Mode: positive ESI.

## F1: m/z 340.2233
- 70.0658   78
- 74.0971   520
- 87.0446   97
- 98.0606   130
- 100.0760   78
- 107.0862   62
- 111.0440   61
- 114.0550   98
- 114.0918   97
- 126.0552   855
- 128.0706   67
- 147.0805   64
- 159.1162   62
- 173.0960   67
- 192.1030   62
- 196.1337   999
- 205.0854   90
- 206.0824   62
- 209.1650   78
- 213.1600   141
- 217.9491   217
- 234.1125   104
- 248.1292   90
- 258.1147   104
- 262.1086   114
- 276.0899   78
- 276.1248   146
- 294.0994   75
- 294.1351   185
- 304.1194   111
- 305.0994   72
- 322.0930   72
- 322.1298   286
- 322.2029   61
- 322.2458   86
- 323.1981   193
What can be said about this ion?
Precursor loses NH3 to 323.1981. Ion C17H30N3O4+, likely [M+H]+ of C17H29N3O4; structure open. It comes off at 189 s.

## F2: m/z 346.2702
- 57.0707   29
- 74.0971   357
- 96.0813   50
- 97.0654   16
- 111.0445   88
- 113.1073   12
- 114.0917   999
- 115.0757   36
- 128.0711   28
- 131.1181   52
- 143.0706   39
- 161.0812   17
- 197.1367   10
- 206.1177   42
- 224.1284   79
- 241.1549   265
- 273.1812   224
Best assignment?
Ion formula probably C17H36N3O4+. Another ion of the same compound would help confirm this. It comes off at 190 s.

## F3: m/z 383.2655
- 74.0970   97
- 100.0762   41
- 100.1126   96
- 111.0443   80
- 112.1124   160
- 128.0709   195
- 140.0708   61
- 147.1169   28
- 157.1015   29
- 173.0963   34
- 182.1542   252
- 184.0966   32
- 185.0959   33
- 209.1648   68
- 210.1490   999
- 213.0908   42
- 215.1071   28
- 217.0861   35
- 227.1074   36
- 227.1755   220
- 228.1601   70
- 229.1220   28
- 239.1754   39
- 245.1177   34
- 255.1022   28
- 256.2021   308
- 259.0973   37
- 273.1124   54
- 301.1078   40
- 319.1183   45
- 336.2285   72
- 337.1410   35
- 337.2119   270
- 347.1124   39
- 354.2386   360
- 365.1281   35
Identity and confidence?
Assigned ions: 256.2021 C13H26N3O2+, 210.1490 C12H20NO2+, 182.1542 C11H20NO+. Ion C19H35N4O4+, likely [M+H]+ of C19H34N4O4; structure open. It comes off at 190 s.

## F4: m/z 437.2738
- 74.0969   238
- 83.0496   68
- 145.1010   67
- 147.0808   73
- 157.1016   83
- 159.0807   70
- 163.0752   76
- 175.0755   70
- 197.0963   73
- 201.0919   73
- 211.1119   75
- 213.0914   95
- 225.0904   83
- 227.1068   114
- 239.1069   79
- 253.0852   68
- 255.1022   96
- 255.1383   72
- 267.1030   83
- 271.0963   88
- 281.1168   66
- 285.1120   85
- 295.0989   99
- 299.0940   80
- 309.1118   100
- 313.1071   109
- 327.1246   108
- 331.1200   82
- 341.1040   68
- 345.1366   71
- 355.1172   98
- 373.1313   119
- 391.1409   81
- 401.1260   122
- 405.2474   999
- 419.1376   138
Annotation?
Fragments with one fitting formula: 159.0807 C11H11O+, 157.1016 C12H13+, 74.0969 C4H12N+. It comes off at 191 s.

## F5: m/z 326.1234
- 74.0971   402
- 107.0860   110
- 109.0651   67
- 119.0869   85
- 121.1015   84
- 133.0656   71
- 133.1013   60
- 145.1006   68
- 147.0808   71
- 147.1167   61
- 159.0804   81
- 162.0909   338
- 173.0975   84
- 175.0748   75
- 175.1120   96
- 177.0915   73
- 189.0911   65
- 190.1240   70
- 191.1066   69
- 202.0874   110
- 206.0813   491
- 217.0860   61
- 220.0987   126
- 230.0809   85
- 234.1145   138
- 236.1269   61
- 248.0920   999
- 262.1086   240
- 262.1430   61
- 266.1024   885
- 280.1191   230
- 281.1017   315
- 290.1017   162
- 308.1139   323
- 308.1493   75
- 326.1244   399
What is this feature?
Precursor loses H2O to 308.1139, CH3NO to 281.1017, C2H4O2 to 266.1024, CH2O2 + H2O to 262.1086. Ion C15H20NO7+, likely [M+H]+ of C15H19NO7; structure open. It comes off at 191 s.

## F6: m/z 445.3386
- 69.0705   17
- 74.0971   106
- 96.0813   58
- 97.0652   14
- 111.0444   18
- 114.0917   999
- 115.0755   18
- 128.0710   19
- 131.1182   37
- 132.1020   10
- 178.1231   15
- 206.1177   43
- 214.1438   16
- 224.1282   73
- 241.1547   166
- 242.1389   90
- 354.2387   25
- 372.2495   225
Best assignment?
Fragments with one fitting formula: 114.0917 C6H12NO+, 96.0813 C6H10N+, 74.0971 C4H12N+. Ranked ion formulas (unconfirmed): C22H45N4O5+ (88% of fragment height). If right, neutral C22H44N4O5, [M+H]+. It comes off at 192 s.

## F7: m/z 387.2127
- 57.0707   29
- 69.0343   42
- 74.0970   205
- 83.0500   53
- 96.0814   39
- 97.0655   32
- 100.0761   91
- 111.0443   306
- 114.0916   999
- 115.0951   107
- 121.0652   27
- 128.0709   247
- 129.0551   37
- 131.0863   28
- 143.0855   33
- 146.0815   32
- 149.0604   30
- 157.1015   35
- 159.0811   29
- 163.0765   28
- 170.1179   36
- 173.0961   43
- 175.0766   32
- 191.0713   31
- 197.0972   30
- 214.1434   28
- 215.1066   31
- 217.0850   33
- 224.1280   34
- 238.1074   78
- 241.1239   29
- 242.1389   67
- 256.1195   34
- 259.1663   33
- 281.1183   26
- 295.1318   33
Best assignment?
Fragment formulas: 114.0916 C6H12NO+, 111.0443 C6H7O2+. Ion formula probably C18H31N2O7+. It comes off at 192 s.

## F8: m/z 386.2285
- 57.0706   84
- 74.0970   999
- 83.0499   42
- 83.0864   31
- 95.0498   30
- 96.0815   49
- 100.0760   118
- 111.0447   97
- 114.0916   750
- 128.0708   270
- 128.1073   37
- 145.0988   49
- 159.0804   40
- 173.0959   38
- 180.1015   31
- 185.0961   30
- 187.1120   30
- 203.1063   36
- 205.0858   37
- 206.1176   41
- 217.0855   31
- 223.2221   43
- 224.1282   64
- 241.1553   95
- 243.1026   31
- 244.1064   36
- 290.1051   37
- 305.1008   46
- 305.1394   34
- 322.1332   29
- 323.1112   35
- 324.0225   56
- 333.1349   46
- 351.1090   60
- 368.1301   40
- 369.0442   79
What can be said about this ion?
Ion C18H32N3O6+, likely [M+H]+ of C18H31N3O6; structure open. This scan alone may not settle the call. It comes off at 193 s.

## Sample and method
Source given for the study: environmental samples
MS platform: Q Exactive HF
Preparation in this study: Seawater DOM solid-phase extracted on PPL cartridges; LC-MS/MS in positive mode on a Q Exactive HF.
Setting: incubation experiment E1
Material: seawater dissolved organic matter
Extract: PPL solid-phase extraction
Method: LC-MS/MS positive mode, Q Exactive HF
Title: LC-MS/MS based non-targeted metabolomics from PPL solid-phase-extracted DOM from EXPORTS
Keywords: DOM, LC-MS/MS
MassIVE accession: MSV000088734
